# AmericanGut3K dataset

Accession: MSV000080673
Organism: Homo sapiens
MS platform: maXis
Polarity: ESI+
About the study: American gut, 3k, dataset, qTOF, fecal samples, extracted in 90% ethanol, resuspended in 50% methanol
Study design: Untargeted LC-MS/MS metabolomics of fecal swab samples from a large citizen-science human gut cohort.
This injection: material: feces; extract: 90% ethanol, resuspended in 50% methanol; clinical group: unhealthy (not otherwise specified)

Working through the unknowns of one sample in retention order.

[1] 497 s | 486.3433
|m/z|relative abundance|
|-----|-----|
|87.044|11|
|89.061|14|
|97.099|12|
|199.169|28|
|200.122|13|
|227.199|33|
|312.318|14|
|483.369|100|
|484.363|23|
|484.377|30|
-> Ion formula probably C26H48NO7+. Some main peaks are unassigned, so the spectrum may be mixed.

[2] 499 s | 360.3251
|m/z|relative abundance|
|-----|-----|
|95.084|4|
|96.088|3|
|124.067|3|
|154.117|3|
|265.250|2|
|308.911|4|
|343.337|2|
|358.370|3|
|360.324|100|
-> Ion formula probably C22H43NNaO+. Another ion of the same compound would help confirm this.

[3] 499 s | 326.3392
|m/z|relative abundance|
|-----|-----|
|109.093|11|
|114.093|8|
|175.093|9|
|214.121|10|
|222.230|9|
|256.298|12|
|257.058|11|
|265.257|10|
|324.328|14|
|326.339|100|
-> Ion formula probably C21H44NO+. This scan alone may not settle the call.

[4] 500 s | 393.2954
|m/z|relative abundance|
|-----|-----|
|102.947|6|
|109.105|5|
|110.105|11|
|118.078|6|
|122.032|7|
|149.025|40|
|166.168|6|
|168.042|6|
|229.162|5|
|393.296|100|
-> Ion formula probably C22H42NaO4+. This scan alone may not settle the call.

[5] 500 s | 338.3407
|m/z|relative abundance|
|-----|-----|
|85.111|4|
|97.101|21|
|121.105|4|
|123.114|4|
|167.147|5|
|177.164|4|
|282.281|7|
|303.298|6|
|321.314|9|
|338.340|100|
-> The ion is C22H44NO+.

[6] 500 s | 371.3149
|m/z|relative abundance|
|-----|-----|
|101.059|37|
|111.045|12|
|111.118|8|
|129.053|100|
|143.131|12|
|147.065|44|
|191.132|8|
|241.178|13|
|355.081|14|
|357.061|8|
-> The ion is C22H43O4+. This scan alone may not settle the call. Some main peaks are unassigned, so the spectrum may be mixed.

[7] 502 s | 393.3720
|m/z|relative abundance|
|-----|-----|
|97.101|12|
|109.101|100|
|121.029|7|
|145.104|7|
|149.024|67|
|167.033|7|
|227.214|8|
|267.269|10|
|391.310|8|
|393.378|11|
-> Ion formula probably C26H49O2+. Estimated probability 0.79.
Assigned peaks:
  267.269 C18H35O+ (C8H14O lost)
  109.101 C8H13+
  97.101 C7H13+

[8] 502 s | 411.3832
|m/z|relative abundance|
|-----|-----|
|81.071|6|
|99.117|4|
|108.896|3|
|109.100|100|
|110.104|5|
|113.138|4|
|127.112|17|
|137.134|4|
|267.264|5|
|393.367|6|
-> Likely formula C26H50O3 ([M+H]+, ion C26H51O3+). This scan alone may not settle the call. Estimated probability 0.72.
Assigned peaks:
  127.112 C8H15O+
  109.100 C8H13+

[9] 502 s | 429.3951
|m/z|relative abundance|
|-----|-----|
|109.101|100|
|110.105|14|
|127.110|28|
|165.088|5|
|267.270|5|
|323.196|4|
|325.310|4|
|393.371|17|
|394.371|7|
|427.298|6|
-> The ion is C26H53O4+. This scan alone may not settle the call. Estimated probability 0.91.
Assigned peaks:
  393.371 C26H49O2+ (2 H2O lost)
  325.310 C21H41O2+ (C5H12O2 lost)
  109.101 C8H13+

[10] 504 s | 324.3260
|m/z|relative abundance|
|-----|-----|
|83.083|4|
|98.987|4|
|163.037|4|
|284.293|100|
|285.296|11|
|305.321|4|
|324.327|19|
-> Ion formula probably C21H42NO+. This scan alone may not settle the call. Estimated probability 0.69.
Assigned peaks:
  324.327 C21H42NO+ precursor
  284.293 C18H38NO+ (C3H4 lost)

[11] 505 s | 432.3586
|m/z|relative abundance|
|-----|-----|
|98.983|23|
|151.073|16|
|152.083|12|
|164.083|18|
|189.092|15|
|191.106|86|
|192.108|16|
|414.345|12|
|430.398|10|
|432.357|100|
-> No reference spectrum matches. Tentative formulas, best first: C26H46N3O2+ (56% of fragment height); C24H51NO3P+ (41% of fragment height). The first would be C26H45N3O2 as [M+H]+. Under C26H46N3O2+: peaks explained: 414.345 C26H44N3O+, 191.106 C12H15O2+. Losses from the precursor: H2O to 414.345.

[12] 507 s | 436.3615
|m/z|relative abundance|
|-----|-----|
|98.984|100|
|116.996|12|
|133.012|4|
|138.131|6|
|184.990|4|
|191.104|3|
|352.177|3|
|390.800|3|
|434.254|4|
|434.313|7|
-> Ion formula probably C24H52O4P+. The selected precursor is its M+1 isotope peak. Estimated probability 0.66.

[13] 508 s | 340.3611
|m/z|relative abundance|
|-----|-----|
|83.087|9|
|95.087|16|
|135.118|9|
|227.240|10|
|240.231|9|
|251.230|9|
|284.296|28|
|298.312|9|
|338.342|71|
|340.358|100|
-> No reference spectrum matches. No formula scored well. Losses from the precursor: C3H6 to 298.312, C4H8 to 284.296.

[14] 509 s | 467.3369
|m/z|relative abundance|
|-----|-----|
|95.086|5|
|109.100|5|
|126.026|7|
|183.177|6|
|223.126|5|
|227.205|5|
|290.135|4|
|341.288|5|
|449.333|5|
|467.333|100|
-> Ion formula probably C27H47O6+.

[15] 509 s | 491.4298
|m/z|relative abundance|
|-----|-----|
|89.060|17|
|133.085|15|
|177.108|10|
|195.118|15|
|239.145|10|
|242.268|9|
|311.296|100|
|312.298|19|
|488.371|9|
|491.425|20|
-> The ion is C28H59O6+. This scan alone may not settle the call. Some main peaks are unassigned, so the spectrum may be mixed.

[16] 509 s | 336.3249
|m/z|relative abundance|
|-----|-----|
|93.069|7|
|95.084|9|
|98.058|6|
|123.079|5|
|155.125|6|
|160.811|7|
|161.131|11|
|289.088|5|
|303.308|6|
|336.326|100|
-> Ion formula probably C22H42NO+. This scan alone may not settle the call.

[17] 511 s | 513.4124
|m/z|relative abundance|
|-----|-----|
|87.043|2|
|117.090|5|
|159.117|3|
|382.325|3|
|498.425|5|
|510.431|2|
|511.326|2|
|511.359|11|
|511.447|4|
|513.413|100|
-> Ion formula probably C28H58NaO6+. Another ion of the same compound would help confirm this.

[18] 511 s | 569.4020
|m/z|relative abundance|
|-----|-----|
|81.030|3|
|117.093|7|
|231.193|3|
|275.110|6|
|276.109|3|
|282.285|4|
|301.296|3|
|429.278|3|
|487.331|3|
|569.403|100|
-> Ion formula probably C30H58NaO8+. This scan alone may not settle the call.

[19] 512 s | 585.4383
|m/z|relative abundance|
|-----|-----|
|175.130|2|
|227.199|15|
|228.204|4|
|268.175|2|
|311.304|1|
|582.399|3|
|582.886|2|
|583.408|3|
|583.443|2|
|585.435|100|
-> Ion formula probably C33H61O8+. This scan alone may not settle the call.

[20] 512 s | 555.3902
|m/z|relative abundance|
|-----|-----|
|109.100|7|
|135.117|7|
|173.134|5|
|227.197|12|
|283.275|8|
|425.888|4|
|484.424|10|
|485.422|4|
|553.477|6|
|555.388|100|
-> Ion formula probably C29H56NaO8+. Another ion of the same compound would help confirm this.

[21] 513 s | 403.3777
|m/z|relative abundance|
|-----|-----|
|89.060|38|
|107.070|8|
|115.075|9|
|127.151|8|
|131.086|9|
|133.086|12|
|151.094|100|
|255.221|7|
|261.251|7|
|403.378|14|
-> The ion is C24H51O4+. This scan alone may not settle the call. Some main peaks are unassigned, so the spectrum may be mixed.

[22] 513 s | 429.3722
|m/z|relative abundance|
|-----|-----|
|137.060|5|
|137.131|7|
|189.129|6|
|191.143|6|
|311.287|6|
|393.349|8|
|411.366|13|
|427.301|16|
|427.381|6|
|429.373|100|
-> Ion formula probably C29H49O2+.

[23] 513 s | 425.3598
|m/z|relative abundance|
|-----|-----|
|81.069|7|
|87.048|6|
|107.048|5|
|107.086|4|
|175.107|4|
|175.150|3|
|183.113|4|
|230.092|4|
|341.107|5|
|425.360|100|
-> Ion formula probably C26H49O4+. This scan alone may not settle the call.

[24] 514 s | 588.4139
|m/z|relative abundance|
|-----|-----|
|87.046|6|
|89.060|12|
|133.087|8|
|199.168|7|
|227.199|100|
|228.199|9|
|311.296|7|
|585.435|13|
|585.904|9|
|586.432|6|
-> Ion formula probably C31H58NO9+. This scan alone may not settle the call. Estimated probability 0.72.
Assigned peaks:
  227.199 C14H27O2+
  199.168 C12H23O2+

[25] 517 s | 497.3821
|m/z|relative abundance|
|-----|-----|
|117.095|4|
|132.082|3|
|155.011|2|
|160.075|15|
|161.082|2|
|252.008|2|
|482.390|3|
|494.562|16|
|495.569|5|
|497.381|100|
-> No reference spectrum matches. No formula scored well.

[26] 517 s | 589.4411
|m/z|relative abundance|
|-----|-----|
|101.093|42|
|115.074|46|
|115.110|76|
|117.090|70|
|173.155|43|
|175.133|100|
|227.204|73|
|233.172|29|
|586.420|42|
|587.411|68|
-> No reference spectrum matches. No formula scored well.

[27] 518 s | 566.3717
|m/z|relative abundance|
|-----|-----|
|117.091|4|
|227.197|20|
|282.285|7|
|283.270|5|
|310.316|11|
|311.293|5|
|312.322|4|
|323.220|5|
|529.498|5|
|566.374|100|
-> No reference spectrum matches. No formula scored well. By mass alone: 117.091 C6H13O2+.

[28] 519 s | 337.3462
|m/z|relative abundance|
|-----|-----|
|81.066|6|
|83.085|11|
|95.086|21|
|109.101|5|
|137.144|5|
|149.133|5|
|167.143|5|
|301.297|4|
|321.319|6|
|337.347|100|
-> Ion formula probably C23H45O+. This scan alone may not settle the call.

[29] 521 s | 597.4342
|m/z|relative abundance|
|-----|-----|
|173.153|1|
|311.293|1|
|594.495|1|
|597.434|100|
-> Ion formula probably C32H62NaO8+. Another ion of the same compound would help confirm this. Estimated probability 0.81.
Assigned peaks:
  597.434 C32H62NaO8+ precursor
  311.293 C20H39O2+
  173.153 C10H21O2+

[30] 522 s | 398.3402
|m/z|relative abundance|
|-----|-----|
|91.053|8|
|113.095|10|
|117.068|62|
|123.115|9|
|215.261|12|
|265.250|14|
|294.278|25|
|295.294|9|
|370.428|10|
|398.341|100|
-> Ion formula probably C27H44NO+.
